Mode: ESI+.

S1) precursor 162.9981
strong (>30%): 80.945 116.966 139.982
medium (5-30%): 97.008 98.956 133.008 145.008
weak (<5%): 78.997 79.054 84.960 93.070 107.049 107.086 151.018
Likely inorganic or metal-containing ion. This scan alone may not settle the call. Confidence 0.78. Retention 436 s.

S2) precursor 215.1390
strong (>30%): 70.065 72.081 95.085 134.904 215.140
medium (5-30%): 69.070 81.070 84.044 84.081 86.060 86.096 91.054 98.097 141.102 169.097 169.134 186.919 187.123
Losses from the precursor: CH2O2 to 169.134, C2H6O to 169.097, C5H7NO3 to 86.096. Assigned ions: 95.085 C7H11+, 86.096 C5H12N+, 72.081 C4H10N+, 70.065 C4H8N+. C10H19N2O3+; most likely C10H18N2O3 as [M+H]+. No structure assigned. Confidence 0.76. Retention 436 s.

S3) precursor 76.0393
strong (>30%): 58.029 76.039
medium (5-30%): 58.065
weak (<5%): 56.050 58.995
Losses from the precursor: H2O to 58.029. C2H6NO2+; most likely C2H5NO2 as [M+H]+. No structure assigned. Likely class: Carboxylic acids and derivatives. Confidence 0.99. Retention 438 s.
Ranked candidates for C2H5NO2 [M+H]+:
  Glycine, NCC(=O)O, p=0.39
  2-hydroxyacetamide, NC(=O)CO, p=0.03
  not listed, p=0.58

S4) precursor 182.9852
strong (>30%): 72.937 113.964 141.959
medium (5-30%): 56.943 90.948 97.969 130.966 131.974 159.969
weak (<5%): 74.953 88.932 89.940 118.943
Likely inorganic or metal-containing ion. Confidence 0.80. Retention 438 s.

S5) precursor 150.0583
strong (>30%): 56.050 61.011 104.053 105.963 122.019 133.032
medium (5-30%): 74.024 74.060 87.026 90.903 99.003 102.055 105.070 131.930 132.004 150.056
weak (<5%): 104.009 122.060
Losses from the precursor: NH3 to 133.032, CH2O2 to 104.053, CH4S to 102.055. Peaks explained: 133.032 C5H9O2S+, 104.053 C4H10NS+, 61.011 C2H5S+, 56.050 C3H6N+. Likely Methionine, CSCCC(N)C(=O)O (C5H11NO2S, [M+H]+). Likely class: Carboxylic acids and derivatives. Confidence 0.89. Retention 438 s.
Ranked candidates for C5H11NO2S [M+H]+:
  Methionine, CSCCC(N)C(=O)O, p=0.89
  not listed, p=0.11

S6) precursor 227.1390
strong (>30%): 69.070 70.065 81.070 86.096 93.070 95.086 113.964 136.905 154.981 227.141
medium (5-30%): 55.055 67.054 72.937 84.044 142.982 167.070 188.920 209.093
Peaks explained: 95.086 C7H11+, 93.070 C7H9+, 86.096 C5H12N+, 81.070 C6H9+, 70.065 C4H8N+, 69.070 C5H9+. C11H19N2O3+; most likely C11H18N2O3 as [M+H]+. No structure assigned. Confidence 0.73. Retention 440 s.
Ranked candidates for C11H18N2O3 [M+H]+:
  Amobarbital, CCC1(CCC(C)C)C(=O)N=C(O)NC1=O, p=0.08
  cyclo(2-Hydroxy-Pro-Leu), CC(C)CC1NC(=O)C2(O)CCCN2C1=O, p=0.03
  not listed, p=0.89

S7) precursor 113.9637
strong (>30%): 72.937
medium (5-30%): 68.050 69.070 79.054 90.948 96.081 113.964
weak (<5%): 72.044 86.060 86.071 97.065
Probably not a sample metabolite as such: iron adduct ion, FeC2H4NO+. Confidence 0.97. Retention 441 s.

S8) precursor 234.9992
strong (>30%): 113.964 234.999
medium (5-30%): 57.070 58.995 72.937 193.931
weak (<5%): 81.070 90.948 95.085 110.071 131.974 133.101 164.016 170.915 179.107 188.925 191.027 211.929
Main product ions: 191.027 C9H7N2OS+, 164.016 C8H6NOS+, 58.995 C2H3S+. C10H7N2OS2+; most likely C10H6N2OS2 as [M+H]+. No structure assigned. Retention 441 s.

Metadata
Sample origin: Mus musculus
Instrument: Q Exactive
Preparation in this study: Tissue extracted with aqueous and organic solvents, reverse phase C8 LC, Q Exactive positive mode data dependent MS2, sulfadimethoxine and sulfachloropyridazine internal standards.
Treatment: uninfected control
Method: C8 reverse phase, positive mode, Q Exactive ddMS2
Time: 12 days post infection
Material: small intestine contents
Study: Mice GIMap Small-Intestine Positive
MassIVE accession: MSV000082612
